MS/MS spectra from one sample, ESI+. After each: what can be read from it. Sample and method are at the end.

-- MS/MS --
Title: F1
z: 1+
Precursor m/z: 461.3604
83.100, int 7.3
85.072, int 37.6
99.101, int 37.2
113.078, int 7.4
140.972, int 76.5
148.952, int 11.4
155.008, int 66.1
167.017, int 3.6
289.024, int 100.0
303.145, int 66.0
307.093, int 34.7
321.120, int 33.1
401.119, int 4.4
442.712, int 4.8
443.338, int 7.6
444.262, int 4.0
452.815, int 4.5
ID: Best ion formula, uncertain: C29H49O4+. A better scan would help confirm this. Some main peaks are unassigned, so the spectrum may be mixed. Elutes at 1243 s.

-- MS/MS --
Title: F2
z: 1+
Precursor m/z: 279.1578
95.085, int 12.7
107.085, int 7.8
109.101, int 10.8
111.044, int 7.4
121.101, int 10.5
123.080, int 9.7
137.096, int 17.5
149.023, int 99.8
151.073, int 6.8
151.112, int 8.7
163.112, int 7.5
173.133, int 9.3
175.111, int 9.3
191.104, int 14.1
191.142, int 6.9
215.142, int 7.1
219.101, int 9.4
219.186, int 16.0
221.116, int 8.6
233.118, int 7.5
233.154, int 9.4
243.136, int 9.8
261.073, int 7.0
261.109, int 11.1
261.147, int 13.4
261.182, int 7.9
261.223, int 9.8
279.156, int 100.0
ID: Ion C16H23O4+, likely [M+H]+ of C16H22O4; structure open. Estimated probability 1.00. Elutes at 1224 s.
Peak assignments: 95.085 = C7H11+; 107.085 = C8H11+; 109.101 = C8H13+; 111.044 = C6H7O2+; 121.101 = C9H13+; 123.080 = C8H11O+; 137.096 = C9H13O+; 149.023 = C8H5O3+; 151.112 = C10H15O+; 163.112 = C11H15O+; 173.133 = C13H17+; 175.111 = C12H15O+; 191.142 = C13H19O+; 215.142 = C15H19O+; 219.101 = C13H15O3+; 221.116 = C13H17O3+; 233.118 = C14H17O3+; 233.154 = C15H21O2+; 243.136 = C16H19O2+; 261.147 = C16H21O3+
Possible structures for C16H22O4 [M+H]+ (probability): 0.16 Dibutyl phthalate, CCCCOC(=O)c1ccccc1C(=O)OCCCC; 0.09 Octyl hydrogen phthalate, CCCCCCCCOC(=O)c1ccccc1C(=O)O; 0.03 bis(prop-1-ynyl) decanedioate, CC#COC(=O)CCCCCCCCC(=O)OC#CC; 0.72 other

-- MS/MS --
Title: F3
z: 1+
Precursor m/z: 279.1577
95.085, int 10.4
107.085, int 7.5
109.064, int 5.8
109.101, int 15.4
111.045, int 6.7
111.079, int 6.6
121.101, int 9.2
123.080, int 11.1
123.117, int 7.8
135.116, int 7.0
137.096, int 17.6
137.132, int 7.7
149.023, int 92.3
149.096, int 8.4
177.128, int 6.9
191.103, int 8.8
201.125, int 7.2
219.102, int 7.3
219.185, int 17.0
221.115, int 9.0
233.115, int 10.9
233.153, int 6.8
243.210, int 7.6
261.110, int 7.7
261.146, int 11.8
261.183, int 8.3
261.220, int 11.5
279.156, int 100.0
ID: Ion C16H23O4+, likely [M+H]+ of C16H22O4; structure open. Estimated probability 0.84. Elutes at 1236 s.
Peak assignments: 95.085 = C7H11+; 107.085 = C8H11+; 109.064 = C7H9O+; 109.101 = C8H13+; 111.045 = C6H7O2+; 111.079 = C7H11O+; 121.101 = C9H13+; 123.080 = C8H11O+; 123.117 = C9H15+; 135.116 = C10H15+; 137.096 = C9H13O+; 137.132 = C10H17+; 149.023 = C8H5O3+; 149.096 = C10H13O+; 177.128 = C12H17O+; 219.102 = C13H15O3+; 233.153 = C15H21O2+; 279.156 = C16H23O4+ precursor
Possible structures for C16H22O4 [M+H]+ (probability): 0.16 Dibutyl phthalate, CCCCOC(=O)c1ccccc1C(=O)OCCCC; 0.06 Octyl hydrogen phthalate, CCCCCCCCOC(=O)c1ccccc1C(=O)O; 0.03 Diisobutyl phthalate, CC(C)COC(=O)c1ccccc1C(=O)OCC(C)C; 0.75 other

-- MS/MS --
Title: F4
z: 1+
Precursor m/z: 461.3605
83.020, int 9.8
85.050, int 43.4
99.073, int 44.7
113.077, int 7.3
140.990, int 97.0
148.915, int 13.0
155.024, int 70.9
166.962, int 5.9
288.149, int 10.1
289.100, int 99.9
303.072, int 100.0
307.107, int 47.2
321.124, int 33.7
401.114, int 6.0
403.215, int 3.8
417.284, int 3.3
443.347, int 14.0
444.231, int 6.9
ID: Best ion formula, uncertain: C29H49O4+. A better scan would help confirm this. Some main peaks are unassigned, so the spectrum may be mixed. Elutes at 1209 s.

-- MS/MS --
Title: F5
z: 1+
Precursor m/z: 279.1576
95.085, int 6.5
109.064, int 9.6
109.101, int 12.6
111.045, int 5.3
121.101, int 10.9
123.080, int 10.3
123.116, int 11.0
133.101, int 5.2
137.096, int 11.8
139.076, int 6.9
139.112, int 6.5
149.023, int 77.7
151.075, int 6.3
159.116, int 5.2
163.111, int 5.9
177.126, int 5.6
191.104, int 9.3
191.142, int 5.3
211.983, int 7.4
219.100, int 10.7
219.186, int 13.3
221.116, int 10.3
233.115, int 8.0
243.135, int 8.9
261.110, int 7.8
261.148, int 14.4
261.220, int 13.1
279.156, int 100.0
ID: Ion C16H23O4+, likely [M+H]+ of C16H22O4; structure open. Estimated probability 0.85. Elutes at 1197 s.
Peak assignments: 95.085 = C7H11+; 109.064 = C7H9O+; 109.101 = C8H13+; 111.045 = C6H7O2+; 121.101 = C9H13+; 123.080 = C8H11O+; 123.116 = C9H15+; 133.101 = C10H13+; 137.096 = C9H13O+; 139.076 = C8H11O2+; 139.112 = C9H15O+; 149.023 = C8H5O3+; 151.075 = C9H11O2+; 159.116 = C12H15+; 163.111 = C11H15O+; 177.126 = C12H17O+; 191.142 = C13H19O+; 219.100 = C13H15O3+; 221.116 = C13H17O3+; 261.148 = C16H21O3+; 279.156 = C16H23O4+ precursor
Possible structures for C16H22O4 [M+H]+ (probability): 0.16 Dibutyl phthalate, CCCCOC(=O)c1ccccc1C(=O)OCCCC; 0.05 Octyl hydrogen phthalate, CCCCCCCCOC(=O)c1ccccc1C(=O)O; 0.04 bis(prop-1-ynyl) decanedioate, CC#COC(=O)CCCCCCCCC(=O)OC#CC; 0.75 other

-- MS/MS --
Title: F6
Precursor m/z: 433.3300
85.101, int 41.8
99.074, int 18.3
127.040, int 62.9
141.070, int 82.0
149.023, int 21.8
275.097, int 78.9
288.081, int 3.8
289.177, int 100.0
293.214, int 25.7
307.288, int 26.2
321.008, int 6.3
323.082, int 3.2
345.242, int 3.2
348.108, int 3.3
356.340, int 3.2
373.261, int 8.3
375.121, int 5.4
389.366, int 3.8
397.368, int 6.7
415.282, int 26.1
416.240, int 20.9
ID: Best ion formula, uncertain: C27H45O4+. Elutes at 1193 s.

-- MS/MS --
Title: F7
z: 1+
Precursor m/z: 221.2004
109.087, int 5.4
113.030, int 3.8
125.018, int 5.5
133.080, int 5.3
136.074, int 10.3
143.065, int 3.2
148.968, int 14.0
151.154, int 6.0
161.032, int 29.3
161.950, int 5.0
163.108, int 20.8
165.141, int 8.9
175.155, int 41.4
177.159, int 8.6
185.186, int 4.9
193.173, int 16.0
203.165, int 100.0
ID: Best ion formula, uncertain: C14H25N2+. Some main peaks are unassigned, so the spectrum may be mixed. Elutes at 1247 s.

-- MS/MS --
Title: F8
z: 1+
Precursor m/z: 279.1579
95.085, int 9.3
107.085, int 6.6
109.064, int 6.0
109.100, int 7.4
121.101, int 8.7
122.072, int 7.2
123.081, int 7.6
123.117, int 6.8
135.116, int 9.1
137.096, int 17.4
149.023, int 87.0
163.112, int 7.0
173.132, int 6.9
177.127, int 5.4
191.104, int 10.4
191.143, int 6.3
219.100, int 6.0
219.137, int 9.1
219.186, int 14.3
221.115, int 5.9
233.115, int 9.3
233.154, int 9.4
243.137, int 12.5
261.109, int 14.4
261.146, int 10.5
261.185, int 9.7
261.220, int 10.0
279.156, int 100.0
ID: Ion C16H23O4+, likely [M+H]+ of C16H22O4; structure open. Estimated probability 1.00. Elutes at 1209 s.
Peak assignments: 95.085 = C7H11+; 107.085 = C8H11+; 109.064 = C7H9O+; 109.100 = C8H13+; 121.101 = C9H13+; 123.081 = C8H11O+; 123.117 = C9H15+; 135.116 = C10H15+; 137.096 = C9H13O+; 149.023 = C8H5O3+; 163.112 = C11H15O+; 173.132 = C13H17+; 177.127 = C12H17O+; 191.143 = C13H19O+; 219.137 = C14H19O2+; 233.154 = C15H21O2+; 243.137 = C16H19O2+; 279.156 = C16H23O4+ precursor
Possible structures for C16H22O4 [M+H]+ (probability): 0.26 Dibutyl phthalate, CCCCOC(=O)c1ccccc1C(=O)OCCCC; 0.04 Octyl hydrogen phthalate, CCCCCCCCOC(=O)c1ccccc1C(=O)O; 0.70 other

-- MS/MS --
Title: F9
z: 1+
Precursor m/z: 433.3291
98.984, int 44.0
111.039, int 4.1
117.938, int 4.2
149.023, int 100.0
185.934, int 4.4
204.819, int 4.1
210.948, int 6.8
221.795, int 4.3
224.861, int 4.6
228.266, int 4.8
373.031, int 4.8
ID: Best ion formula, uncertain: C27H45O4+. Estimated probability 0.58. Elutes at 1237 s.
Peak assignments: 149.023 = C8H5O3+
Possible structures for C27H44O4 [M+H]+ (probability): 0.16 2-O-decyl 1-O-nonyl benzene-1,2-dicarboxylate, CCCCCCCCCCOC(=O)c1ccccc1C(=O)OCCCCCCCCC; 0.84 other

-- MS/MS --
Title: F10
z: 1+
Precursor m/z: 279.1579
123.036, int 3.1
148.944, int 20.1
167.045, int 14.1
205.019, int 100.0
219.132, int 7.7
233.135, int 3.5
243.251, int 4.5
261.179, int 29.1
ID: Composition C16H23O4+; not identified further. A better scan would help confirm this. Some main peaks are unassigned, so the spectrum may be mixed. Elutes at 1210 s.

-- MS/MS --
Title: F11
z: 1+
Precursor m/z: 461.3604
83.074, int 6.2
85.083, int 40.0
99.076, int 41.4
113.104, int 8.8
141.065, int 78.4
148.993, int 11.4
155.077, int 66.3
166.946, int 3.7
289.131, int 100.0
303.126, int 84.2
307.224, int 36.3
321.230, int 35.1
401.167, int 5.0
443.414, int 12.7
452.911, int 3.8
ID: Best ion formula, uncertain: C29H49O4+. A better scan would help confirm this. Some main peaks are unassigned, so the spectrum may be mixed. Elutes at 1219 s.

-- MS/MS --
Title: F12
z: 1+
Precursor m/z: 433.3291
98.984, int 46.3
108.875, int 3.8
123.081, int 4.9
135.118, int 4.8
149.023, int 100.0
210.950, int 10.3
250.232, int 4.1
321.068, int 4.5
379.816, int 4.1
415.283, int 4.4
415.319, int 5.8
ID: Best ion formula, uncertain: C27H45O4+. Estimated probability 0.58. Elutes at 1203 s.
Peak assignments: 123.081 = C8H11O+; 135.118 = C10H15+; 149.023 = C8H5O3+; 415.319 = C27H43O3+
Possible structures for C27H44O4 [M+H]+ (probability): 0.16 2-O-decyl 1-O-nonyl benzene-1,2-dicarboxylate, CCCCCCCCCCOC(=O)c1ccccc1C(=O)OCCCCCCCCC; 0.84 other

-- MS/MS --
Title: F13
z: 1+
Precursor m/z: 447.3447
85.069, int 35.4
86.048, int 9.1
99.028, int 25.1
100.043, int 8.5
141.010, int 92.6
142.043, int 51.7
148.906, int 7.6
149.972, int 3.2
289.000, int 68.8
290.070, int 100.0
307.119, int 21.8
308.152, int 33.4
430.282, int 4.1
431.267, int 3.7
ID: Best ion formula, uncertain: C28H47O4+. A better scan would help confirm this. Some main peaks are unassigned, so the spectrum may be mixed. Elutes at 1246 s.

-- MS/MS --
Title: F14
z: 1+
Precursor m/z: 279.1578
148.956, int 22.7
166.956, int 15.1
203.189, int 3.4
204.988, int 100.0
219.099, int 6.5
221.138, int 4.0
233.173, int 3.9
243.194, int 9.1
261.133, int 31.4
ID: Composition C16H23O4+; not identified further. A better scan would help confirm this. Some main peaks are unassigned, so the spectrum may be mixed. Elutes at 1225 s.

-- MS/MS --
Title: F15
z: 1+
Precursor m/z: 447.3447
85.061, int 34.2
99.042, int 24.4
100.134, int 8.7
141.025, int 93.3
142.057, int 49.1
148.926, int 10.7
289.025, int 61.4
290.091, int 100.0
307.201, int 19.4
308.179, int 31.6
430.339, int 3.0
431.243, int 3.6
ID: Best ion formula, uncertain: C28H47O4+. A better scan would help confirm this. Some main peaks are unassigned, so the spectrum may be mixed. Elutes at 1223 s.

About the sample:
Acquired on: LTQ Velos ETD
Run type: blank
Method: LC-MS/MS lipidomics, positive mode
Project: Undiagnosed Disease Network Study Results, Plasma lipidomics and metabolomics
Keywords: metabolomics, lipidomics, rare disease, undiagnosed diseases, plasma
